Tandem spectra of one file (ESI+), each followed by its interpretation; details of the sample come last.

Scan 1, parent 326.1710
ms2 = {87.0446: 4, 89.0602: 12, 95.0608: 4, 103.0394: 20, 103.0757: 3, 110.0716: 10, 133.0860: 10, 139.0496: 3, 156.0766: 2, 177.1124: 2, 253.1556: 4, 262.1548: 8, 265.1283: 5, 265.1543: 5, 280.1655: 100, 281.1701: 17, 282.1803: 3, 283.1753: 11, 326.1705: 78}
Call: C15H24N3O5+; most likely C15H23N3O5 as [M+H]+. No structure assigned. Class: Carboxylic acids and derivatives. RT = 1.7 min.
Candidates for C15H23N3O5 [M+H]+, with the chance of each: O=C(O)CCCCCCCC(=O)NC(Cc1cnc[nH]1)C(=O)O (in silico), p=0.20; other, p=0.80
Peak formulas, by exact mass: 87.0446 C4H7O2+; 89.0602 C4H9O2+; 103.0394 C4H7O3+; 110.0716 C5H8N3+; 262.1548 C14H20N3O2+ (loss of CH2O2 + H2O); 265.1543 C14H21N2O3+ (loss of CH3NO2); 280.1655 C14H22N3O3+ (loss of CH2O2); 326.1705 precursor

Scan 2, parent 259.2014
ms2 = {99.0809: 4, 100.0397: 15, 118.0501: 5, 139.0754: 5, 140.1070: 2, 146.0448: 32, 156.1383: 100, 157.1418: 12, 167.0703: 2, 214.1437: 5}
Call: Ion formula probably C13H27N2O3+. RT = 1.8 min.
Candidates for C13H26N2O3 [M+H]+, with the chance of each: 2-[3-(hexanoylamino)propyl-dimethylazaniumyl]acetate, CCCCCC(=O)NCCC[N+](C)(C)CC(=O)[O-], p=0.44; other, p=0.56
Peak formulas, by exact mass: 99.0809 C6H11O+; 100.0397 C4H6NO2+; 118.0501 C4H8NO3+; 139.0754 C8H11O2+; 156.1383 C9H18NO+; 214.1437 C11H20NO3+ (loss of C2H7N)

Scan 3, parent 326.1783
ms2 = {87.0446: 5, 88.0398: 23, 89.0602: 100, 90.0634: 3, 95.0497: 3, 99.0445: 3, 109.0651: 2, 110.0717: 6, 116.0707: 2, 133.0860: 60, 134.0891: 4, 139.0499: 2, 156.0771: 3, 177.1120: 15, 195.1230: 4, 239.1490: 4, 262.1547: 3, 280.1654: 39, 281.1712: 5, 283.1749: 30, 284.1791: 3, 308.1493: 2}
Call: Fragments with one fitting formula: 89.0602 C4H9O2+, 88.0398 C3H6NO2+, 87.0446 C4H7O2+. RT = 1.8 min

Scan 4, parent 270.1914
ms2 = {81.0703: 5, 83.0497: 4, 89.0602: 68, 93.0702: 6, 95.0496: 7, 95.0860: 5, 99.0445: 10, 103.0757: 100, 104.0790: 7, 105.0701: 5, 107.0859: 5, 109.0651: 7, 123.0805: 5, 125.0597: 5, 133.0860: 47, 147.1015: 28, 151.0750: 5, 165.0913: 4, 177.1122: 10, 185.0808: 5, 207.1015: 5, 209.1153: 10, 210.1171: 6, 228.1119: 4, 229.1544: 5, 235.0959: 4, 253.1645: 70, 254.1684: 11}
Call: [M+NH4]+ of C11H24O6, probably 2,5,8,11,14-Pentaoxahexadecan-16-ol, COCCOCCOCCOCCOCCO. RT = 1.8 min.
Candidates for C11H24O6 [M+NH4]+, with the chance of each: 2,5,8,11,14-Pentaoxahexadecan-16-ol, COCCOCCOCCOCCOCCO, p=0.71; other, p=0.29
Peak formulas, by exact mass: 81.0703 C6H9+; 83.0497 C5H7O+; 89.0602 C4H9O2+; 93.0702 C7H9+; 95.0496 C6H7O+; 95.0860 C7H11+; 99.0445 C5H7O2+; 103.0757 C5H11O2+ (piece *CCOCCOC); 105.0701 C8H9+; 107.0859 C8H11+; 109.0651 C7H9O+; 125.0597 C7H9O2+; 147.1015 C7H15O3+ (piece *CCOCCOCCOC); 177.1122 C8H17O4+ (loss of C3H11NO2); 253.1645 C11H25O6+ (loss of NH3)

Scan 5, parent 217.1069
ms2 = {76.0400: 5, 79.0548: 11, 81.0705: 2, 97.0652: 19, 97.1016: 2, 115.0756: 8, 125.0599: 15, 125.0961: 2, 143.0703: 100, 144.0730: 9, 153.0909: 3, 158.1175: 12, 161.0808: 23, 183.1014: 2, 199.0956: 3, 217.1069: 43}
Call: C10H17O5+; most likely C10H16O5 as [M+H]+. No structure assigned. RT = 1.9 min.
Peak formulas, by exact mass: 79.0548 C6H7+; 97.0652 C6H9O+; 115.0756 C6H11O2+; 125.0599 C7H9O2+ (loss of C3H8O3); 143.0703 C7H11O3+ (loss of C3H6O2); 161.0808 C7H13O4+ (loss of C3H4O); 217.1069 precursor

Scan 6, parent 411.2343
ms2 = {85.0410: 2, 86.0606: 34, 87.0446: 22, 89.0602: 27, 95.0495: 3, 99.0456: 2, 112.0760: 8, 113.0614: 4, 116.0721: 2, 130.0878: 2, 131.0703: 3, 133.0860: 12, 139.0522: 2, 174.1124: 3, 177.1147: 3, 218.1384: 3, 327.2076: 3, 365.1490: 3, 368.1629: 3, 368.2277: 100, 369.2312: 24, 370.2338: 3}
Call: Candidate ion formulas, none certain: C17H35N2O9+, score 0.13. Fragments with one fitting formula: 112.0760 C6H10NO+, 89.0602 C4H9O2+, 87.0446 C4H7O2+, 86.0606 C4H8NO+. RT = 1.9 min

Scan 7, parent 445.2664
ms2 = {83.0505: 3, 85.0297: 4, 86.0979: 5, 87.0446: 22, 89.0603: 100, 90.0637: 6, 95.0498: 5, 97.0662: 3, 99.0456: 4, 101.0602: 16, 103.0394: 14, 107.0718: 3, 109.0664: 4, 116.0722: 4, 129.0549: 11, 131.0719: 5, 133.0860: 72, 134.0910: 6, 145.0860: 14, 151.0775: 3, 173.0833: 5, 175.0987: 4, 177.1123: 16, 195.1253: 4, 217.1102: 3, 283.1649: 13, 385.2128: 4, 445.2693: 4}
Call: Ion formula probably C19H41O11+. RT = 2.1 min.
Peak formulas, by exact mass: 87.0446 C4H7O2+; 89.0603 C4H9O2+; 95.0498 C6H7O+; 101.0602 C5H9O2+; 103.0394 C4H7O3+; 129.0549 C6H9O3+; 145.0860 C7H13O3+; 177.1123 C8H17O4+; 445.2693 precursor

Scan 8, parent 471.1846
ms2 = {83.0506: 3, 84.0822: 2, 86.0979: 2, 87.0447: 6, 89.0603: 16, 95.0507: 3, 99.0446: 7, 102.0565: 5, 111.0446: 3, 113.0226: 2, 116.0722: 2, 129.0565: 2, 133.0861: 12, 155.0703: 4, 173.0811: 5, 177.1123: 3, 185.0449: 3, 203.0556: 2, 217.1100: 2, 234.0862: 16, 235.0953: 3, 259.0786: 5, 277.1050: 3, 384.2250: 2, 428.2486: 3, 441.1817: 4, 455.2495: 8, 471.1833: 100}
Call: Fragments with one fitting formula: 111.0446 C6H7O2+, 99.0446 C5H7O2+, 89.0603 C4H9O2+, 87.0447 C4H7O2+. RT = 2.1 min

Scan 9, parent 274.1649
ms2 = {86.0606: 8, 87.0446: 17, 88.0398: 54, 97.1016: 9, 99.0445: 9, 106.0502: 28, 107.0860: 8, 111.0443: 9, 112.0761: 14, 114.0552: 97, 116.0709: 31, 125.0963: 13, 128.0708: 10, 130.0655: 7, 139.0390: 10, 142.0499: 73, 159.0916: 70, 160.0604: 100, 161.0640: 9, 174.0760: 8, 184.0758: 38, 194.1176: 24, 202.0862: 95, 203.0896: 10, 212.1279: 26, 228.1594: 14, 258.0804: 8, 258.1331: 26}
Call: Neutral losses: CH2O2 to 228.1594. Fragments with one fitting formula: 159.0916 C10H11N2+, 142.0499 C6H8NO3+, 128.0708 C6H10NO2+, 125.0963 C8H13O+, 116.0709 C5H10NO2+, 114.0552 C5H8NO2+, 112.0761 C6H10NO+, 111.0443 C6H7O2+, 107.0860 C8H11+, 106.0502 C3H8NO3+, 99.0445 C5H7O2+, 97.1016 C7H13+, 88.0398 C3H6NO2+, 87.0446 C4H7O2+, 86.0606 C4H8NO+. RT = 2.1 min

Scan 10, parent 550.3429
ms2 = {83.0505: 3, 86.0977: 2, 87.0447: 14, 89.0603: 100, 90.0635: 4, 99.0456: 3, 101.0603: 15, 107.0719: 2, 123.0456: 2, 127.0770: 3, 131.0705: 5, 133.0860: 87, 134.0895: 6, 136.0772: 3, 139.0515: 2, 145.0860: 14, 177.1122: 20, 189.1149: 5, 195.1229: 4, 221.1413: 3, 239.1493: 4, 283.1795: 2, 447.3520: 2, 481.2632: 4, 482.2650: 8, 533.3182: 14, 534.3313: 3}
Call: Tentatively OCCOCCOCCOCC(COCCOCCO)(COCCOCCO)COCCOCCO or a related isomer (C23H48O13, [M+NH4]+). RT = 2.3 min.
Peak formulas, by exact mass: 87.0447 C4H7O2+; 89.0603 C4H9O2+; 101.0603 C5H9O2+; 131.0705 C6H11O3+; 145.0860 C7H13O3+; 177.1122 C8H17O4+; 239.1493 C10H23O6+; 533.3182 C23H49O13+ (loss of NH3)

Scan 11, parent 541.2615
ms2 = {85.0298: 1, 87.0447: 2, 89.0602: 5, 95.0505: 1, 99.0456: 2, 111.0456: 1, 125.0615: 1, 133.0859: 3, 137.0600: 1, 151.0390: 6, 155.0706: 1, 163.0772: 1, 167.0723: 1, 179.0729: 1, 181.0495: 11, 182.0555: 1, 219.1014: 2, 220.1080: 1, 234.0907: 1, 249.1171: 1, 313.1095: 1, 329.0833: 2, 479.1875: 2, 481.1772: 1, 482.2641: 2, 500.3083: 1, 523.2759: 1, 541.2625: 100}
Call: [M+K]+ of C22H46O12, probably undecaethylene glycol, OCCOCCOCCOCCOCCOCCOCCOCCOCCOCCOCCO. Class: Organooxygen compounds. This ion alone may not settle the call. RT = 2.4 min.
Peak formulas, by exact mass: 87.0447 C4H7O2+; 89.0602 C4H9O2+ (piece *CCOCCO); 137.0600 C8H9O2+; 151.0390 C8H7O3+; 155.0706 C8H11O3+; 181.0495 C9H9O4+; 219.1014 C13H15O3+; 479.1875 C19H36KO11+ (loss of C3H10O); 541.2625 precursor

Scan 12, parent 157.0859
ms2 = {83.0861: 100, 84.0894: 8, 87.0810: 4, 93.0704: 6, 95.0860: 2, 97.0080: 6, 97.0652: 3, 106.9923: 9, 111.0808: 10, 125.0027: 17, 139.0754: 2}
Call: C8H13O3+; most likely C8H12O3 as [M+H]+. No structure assigned. RT = 2.4 min.
Peak formulas, by exact mass: 83.0861 C6H11+ (loss of C2H2O3); 87.0810 C5H11O+ (loss of C3H2O2); 93.0704 C7H9+ (loss of CH2O2 + H2O); 111.0808 C7H11O+ (loss of CH2O2)

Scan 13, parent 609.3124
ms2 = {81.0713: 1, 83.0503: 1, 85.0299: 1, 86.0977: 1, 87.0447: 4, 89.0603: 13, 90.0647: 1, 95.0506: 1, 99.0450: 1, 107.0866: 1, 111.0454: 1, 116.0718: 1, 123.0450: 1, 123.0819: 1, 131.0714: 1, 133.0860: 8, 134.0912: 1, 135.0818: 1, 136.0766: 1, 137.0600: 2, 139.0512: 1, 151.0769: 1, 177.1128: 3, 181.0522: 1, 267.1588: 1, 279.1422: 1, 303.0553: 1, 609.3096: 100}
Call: Ion formula probably C26H50NaO14+. This ion alone may not settle the call. RT = 2.4 min.
Peak formulas, by exact mass: 87.0447 C4H7O2+; 89.0603 C4H9O2+; 99.0450 C5H7O2+; 107.0866 C8H11+; 123.0450 C7H7O2+; 131.0714 C6H11O3+; 137.0600 C8H9O2+; 177.1128 C8H17O4+; 267.1588 C15H23O4+; 303.0553 C8H15O12+; 609.3096 precursor

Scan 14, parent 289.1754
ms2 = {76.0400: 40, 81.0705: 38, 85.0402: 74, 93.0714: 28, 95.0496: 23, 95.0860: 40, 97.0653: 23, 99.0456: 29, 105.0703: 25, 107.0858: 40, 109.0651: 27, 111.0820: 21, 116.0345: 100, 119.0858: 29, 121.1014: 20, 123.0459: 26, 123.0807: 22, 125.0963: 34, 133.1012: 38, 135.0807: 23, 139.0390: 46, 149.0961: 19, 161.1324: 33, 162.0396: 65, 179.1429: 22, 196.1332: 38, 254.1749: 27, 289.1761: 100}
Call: Fragments with one fitting formula: 161.1324 C12H17+, 125.0963 C8H13O+, 121.1014 C9H13+, 119.0858 C9H11+, 116.0345 C4H6NO3+, 109.0651 C7H9O+, 107.0858 C8H11+, 105.0703 C8H9+, 97.0653 C6H9O+, 95.0860 C7H11+, 95.0496 C6H7O+, 85.0402 C3H5N2O+, 81.0705 C6H9+, 76.0400 C2H6NO2+. RT = 2.5 min

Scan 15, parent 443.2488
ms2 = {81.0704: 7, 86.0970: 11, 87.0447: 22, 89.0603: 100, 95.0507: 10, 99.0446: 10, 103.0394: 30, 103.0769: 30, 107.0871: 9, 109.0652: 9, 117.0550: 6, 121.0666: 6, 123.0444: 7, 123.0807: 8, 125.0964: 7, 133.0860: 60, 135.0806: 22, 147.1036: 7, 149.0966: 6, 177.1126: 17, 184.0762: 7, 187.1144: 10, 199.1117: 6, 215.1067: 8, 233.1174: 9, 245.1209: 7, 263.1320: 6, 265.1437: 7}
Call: Fragments with one fitting formula: 149.0966 C10H13O+, 125.0964 C8H13O+, 123.0444 C7H7O2+, 117.0550 C5H9O3+, 109.0652 C7H9O+, 103.0394 C4H7O3+, 99.0446 C5H7O2+, 89.0603 C4H9O2+, 87.0447 C4H7O2+, 86.0970 C5H12N+, 81.0704 C6H9+. RT = 2.5 min

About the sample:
Organism: Homo sapiens
Mass spectrometer: Q Exactive
Study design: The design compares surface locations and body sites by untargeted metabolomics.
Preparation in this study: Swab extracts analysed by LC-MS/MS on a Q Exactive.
This injection: material: skin swab
Title: MS Human habitat Group 3
Keywords: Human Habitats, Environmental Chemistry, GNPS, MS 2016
